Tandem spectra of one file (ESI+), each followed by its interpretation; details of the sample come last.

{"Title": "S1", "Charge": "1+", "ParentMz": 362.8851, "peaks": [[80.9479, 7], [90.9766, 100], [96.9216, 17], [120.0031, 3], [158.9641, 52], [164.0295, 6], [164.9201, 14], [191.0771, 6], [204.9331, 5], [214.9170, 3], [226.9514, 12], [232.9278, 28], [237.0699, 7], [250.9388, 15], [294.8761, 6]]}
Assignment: Likely inorganic or metal-containing ion. RT = 14 s

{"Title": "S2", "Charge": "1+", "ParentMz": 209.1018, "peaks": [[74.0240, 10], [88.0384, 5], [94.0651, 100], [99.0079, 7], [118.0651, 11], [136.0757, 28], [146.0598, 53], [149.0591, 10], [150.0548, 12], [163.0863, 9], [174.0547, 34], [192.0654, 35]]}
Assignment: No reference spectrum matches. No formula scored well. Low-mass fragments fit 136.0757 C8H10NO+, 94.0651 C6H8N+, 74.0240 C2H4NO2+. Often a marker: 136.0757 (tyrosine immonium); isomers are possible. RT = 35 s

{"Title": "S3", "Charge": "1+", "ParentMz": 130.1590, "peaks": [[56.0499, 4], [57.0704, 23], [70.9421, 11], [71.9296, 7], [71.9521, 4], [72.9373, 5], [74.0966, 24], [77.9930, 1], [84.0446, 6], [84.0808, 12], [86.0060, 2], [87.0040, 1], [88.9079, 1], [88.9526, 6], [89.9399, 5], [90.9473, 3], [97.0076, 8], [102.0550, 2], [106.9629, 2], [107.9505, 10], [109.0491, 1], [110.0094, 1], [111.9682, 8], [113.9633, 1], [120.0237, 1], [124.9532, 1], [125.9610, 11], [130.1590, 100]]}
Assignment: The ion is C8H20N+. RT = 88 s

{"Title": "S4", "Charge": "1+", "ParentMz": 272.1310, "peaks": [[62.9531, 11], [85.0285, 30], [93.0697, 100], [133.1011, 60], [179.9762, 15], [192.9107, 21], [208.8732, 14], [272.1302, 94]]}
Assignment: The ion is C13H22NO3S+. A better scan would help confirm this. RT = 173 s.
Annotated peaks: 85.0285: C4H5O2+; 93.0697: C7H9+; 133.1011: C10H13+; 272.1302: C13H22NO3S+ (precursor)

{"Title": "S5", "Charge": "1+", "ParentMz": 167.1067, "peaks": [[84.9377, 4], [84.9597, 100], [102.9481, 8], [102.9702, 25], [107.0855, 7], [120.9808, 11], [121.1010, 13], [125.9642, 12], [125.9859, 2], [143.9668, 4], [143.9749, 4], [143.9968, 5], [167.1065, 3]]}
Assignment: Tentative composition C10H15O2+. This ion alone may not settle the call. Much of the strong signal is not assigned to this ion. RT = 196 s

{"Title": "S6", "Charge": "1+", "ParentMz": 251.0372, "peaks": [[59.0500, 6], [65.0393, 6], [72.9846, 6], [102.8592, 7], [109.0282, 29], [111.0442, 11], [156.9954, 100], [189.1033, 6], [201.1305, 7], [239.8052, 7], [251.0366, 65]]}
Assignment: [M+H]+ of C12H10O4S, probably Bisphenol S, O=S(=O)(c1ccc(O)cc1)c1ccc(O)cc1. Class: Benzene and substituted derivatives. RT = 202 s.
Possible structures for C12H10O4S [M+H]+ (probability): 75% Bisphenol S, O=S(=O)(c1ccc(O)cc1)c1ccc(O)cc1; 25% something else
Annotated peaks: 65.0393: C5H5+; 109.0282: C6H5O2+; 111.0442: C6H7O2+; 156.9954: C6H5O3S+ from *S(=O)(=O)c1ccc(O)cc1; 251.0366: C12H11O4S+ (precursor)

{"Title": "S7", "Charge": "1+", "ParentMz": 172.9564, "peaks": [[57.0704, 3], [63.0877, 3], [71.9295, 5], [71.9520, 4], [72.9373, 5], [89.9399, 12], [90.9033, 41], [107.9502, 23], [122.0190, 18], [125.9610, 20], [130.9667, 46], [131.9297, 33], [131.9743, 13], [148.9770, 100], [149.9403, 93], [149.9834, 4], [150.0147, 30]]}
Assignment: Likely inorganic or metal-containing ion. RT = 250 s

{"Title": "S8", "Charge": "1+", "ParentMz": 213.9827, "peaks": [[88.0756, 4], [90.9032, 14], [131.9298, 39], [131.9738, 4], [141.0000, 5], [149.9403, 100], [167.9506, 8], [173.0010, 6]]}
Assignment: Likely inorganic or metal-containing ion. RT = 350 s

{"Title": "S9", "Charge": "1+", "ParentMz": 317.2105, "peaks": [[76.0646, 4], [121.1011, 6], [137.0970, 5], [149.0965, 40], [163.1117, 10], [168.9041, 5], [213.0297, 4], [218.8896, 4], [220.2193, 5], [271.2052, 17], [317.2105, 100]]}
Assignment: C20H29O3+; most likely C20H28O3 as [M+H]+. No structure assigned. RT = 355 s.
Possible structures for C20H28O3 [M+H]+ (probability): 38% 12-Hydroxydehydroabietic Acid, CC(C)c1cc2c(cc1O)C1(C)CCCC(C)(C(=O)O)C1CC2; 5% 4beta-Carboxy-19-nortotarol, CC(C)c1c(O)ccc2c1CCC1C(C)(C(=O)O)CCCC21C; 57% something else
Annotated peaks: 121.1011: C9H13+; 137.0970: C9H13O+; 149.0965: C10H13O+; 163.1117: C11H15O+; 271.2052: C19H27O+ loss of CH2O2; 317.2105: C20H29O3+ (precursor)

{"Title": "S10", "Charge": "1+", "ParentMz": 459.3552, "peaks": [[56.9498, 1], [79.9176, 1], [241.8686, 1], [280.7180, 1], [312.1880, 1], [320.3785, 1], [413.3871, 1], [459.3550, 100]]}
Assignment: Tentative composition C26H48N2NaO3+. This ion alone may not settle the call. RT = 378 s

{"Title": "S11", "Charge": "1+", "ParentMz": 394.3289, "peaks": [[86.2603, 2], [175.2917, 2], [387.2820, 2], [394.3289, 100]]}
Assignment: The ion is C22H45NNaO3+. This ion alone may not settle the call. RT = 394 s

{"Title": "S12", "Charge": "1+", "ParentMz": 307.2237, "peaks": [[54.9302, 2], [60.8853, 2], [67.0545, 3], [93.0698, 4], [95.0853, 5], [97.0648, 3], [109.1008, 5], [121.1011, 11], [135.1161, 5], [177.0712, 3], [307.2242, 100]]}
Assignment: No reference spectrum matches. No formula scored well. Low-mass fragments fit 109.1008 C8H13+, 97.0648 C6H9O+, 95.0853 C7H11+, 93.0698 C7H9+, 67.0545 C5H7+. RT = 397 s

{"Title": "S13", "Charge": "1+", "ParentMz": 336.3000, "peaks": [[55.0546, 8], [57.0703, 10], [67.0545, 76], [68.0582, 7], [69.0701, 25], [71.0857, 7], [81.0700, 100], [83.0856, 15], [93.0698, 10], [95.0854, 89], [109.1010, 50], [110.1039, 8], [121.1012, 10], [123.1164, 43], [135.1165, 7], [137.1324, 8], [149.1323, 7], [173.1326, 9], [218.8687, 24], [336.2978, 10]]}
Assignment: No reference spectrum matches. No formula scored well. Low-mass fragments fit 149.1323 C11H17+, 137.1324 C10H17+, 135.1165 C10H15+, 123.1164 C9H15+, 121.1012 C9H13+, 109.1010 C8H13+, 95.0854 C7H11+, 93.0698 C7H9+, 83.0856 C6H11+, 81.0700 C6H9+, 71.0857 C5H11+, 69.0701 C5H9+, 67.0545 C5H7+, 57.0703 C4H9+, 55.0546 C4H7+. RT = 452 s

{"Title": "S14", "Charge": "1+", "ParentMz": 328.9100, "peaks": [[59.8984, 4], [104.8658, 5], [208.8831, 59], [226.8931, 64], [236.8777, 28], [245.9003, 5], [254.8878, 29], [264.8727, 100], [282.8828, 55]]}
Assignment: Likely inorganic or metal-containing ion. RT = 456 s

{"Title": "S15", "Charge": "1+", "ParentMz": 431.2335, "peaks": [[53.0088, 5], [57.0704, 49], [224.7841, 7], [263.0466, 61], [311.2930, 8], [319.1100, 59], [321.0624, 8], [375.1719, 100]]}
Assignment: C25H36O4P+; most likely C25H35O4P as [M+H]+. No structure assigned. Class: Organic phosphoric acids and derivatives. RT = 459 s.
Annotated peaks: 57.0704: C4H9+; 263.0466: C13H12O4P+; 319.1100: C17H20O4P+; 375.1719: C21H28O4P+ loss of C4H8

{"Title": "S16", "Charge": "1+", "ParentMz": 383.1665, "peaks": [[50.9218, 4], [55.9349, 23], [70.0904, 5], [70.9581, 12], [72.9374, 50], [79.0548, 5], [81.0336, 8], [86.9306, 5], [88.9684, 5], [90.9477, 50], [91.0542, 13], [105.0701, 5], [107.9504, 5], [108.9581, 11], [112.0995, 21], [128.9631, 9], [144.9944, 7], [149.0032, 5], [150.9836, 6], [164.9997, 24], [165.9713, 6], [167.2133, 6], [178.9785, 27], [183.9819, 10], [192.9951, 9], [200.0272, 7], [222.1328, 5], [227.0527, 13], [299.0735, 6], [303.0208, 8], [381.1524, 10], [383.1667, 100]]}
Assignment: Probably not a sample metabolite as such: iron adduct ion, FeC13H33N3O6+. RT = 466 s

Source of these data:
Sample origin: Rattus norvegicus
Acquired on: Q Exactive
Preparation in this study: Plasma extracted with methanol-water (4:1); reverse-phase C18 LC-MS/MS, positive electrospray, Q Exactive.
Strain: Sprague-Dawley
Light cycle: circadian disruption
Material: blood plasma
Treatment: control diet
Time: day 60
Extract: methanol-water (4:1)
Method: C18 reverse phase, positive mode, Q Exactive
Latitude and longitude as deposited: 40.10 N, 102.50 W
Study: ONR Primary - Rat - plasma
